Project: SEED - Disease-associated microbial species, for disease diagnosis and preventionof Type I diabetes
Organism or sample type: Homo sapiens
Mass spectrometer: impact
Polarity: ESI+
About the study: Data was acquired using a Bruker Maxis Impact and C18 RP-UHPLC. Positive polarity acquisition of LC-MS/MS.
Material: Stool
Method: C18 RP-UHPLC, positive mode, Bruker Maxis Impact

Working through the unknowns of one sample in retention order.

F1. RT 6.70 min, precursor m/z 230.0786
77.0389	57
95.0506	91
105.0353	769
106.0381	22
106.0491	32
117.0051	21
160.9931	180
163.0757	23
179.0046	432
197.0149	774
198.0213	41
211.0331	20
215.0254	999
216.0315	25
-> By mass alone: 95.0506 C6H7O+, 77.0389 C6H5+.

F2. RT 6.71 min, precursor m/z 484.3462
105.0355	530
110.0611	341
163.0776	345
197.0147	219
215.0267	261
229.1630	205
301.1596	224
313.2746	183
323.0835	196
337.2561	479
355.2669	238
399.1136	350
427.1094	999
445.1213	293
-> Composition C30H46NO4+; not identified further. A better scan would help confirm this. Some main peaks are unassigned, so the spectrum may be mixed.

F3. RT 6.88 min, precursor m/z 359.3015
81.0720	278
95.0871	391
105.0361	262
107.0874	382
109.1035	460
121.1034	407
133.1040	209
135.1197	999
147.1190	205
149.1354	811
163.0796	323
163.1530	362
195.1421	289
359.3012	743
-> By mass alone: 147.1190 C11H15+, 107.0874 C8H11+, 95.0871 C7H11+.

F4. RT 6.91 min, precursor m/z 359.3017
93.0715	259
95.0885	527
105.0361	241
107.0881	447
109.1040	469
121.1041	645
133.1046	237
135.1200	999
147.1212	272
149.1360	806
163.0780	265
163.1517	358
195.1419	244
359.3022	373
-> By mass alone: 93.0715 C7H9+.

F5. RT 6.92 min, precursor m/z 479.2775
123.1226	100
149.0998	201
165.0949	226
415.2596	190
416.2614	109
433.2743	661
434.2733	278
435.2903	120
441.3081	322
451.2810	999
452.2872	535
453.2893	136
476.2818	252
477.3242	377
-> Neutral losses: CO2 to 435.2903, CH2O2 to 433.2743.

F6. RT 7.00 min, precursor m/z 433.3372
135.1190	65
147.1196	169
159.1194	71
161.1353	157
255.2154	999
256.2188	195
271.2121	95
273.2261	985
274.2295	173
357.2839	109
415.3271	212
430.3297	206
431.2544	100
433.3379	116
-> Neutral losses: H2O to 415.3271. By mass alone: 135.1190 C10H15+.

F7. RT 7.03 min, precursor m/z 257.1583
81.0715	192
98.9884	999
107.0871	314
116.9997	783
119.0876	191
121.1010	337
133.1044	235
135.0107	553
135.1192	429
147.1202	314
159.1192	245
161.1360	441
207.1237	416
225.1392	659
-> By mass alone: 107.0871 C8H11+, 81.0715 C6H9+.

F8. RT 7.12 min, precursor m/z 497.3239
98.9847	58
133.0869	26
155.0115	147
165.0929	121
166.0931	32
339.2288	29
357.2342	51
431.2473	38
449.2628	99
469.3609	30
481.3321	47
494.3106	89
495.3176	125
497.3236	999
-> Not annotated.

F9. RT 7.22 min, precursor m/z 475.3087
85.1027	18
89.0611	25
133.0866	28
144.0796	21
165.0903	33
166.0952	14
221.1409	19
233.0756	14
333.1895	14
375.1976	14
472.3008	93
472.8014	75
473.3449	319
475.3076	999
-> By mass alone: 89.0611 C4H9O2+, 85.1027 C6H13+.

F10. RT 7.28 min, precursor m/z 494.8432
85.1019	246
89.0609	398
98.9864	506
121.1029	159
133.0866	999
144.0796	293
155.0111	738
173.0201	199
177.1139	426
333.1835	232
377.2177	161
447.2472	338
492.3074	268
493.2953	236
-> By mass alone: 121.1029 C9H13+, 89.0609 C4H9O2+, 85.1019 C6H13+. Possible markers: 89.0609 (polyethylene glycol unit).

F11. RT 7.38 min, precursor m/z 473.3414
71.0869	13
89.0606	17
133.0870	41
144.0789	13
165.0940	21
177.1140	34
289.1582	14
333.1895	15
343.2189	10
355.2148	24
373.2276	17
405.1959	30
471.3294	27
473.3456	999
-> By mass alone: 89.0606 C4H9O2+, 71.0869 C5H11+. Possible markers: 89.0606 (polyethylene glycol unit).

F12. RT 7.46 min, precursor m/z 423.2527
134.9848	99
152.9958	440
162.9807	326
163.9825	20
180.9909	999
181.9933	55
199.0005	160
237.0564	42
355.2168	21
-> [M+H]+ of C20H39O7P; best candidate, uncertain: dibutyl 2-dibutoxyphosphorylbutanedioate, CCCCOC(=O)CC(C(=O)OCCCC)P(=O)(OCCCC)OCCCC. Estimated probability 0.64.
Annotated peaks: 199.0005 = C4H8O7P+; 180.9909 = C4H6O6P+; 162.9807 = C4H4O5P+; 152.9958 = C3H6O5P+; 134.9848 = C3H4O4P+
Chance of each structure for C20H39O7P [M+H]+: dibutyl 2-dibutoxyphosphorylbutanedioate, CCCCOC(=O)CC(C(=O)OCCCC)P(=O)(OCCCC)OCCCC: 0.64; something else: 0.36

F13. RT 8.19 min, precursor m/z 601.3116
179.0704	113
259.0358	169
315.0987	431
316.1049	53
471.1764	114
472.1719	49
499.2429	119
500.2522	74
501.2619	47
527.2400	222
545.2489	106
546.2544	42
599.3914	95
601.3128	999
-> C28H51NaO10P+; most likely C28H51O10P as [M+Na]+. No structure assigned. Estimated probability 0.82.
Annotated peaks: 601.3128 = precursor; 545.2489 = C24H43NaO10P+ loss of C4H8; 527.2400 = C24H41NaO9P+ loss of C4H10O; 499.2429 = C23H41NaO8P+; 471.1764 = C20H33NaO9P+; 315.0987 = C12H21NaO6P+; 259.0358 = C8H13NaO6P+

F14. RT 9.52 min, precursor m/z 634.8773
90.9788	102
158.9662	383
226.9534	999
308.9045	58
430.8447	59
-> Reads as inorganic or metal-containing ion. Estimated probability 0.80.

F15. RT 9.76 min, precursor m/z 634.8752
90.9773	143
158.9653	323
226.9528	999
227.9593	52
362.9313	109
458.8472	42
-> Reads as inorganic or metal-containing ion. Estimated probability 0.80.
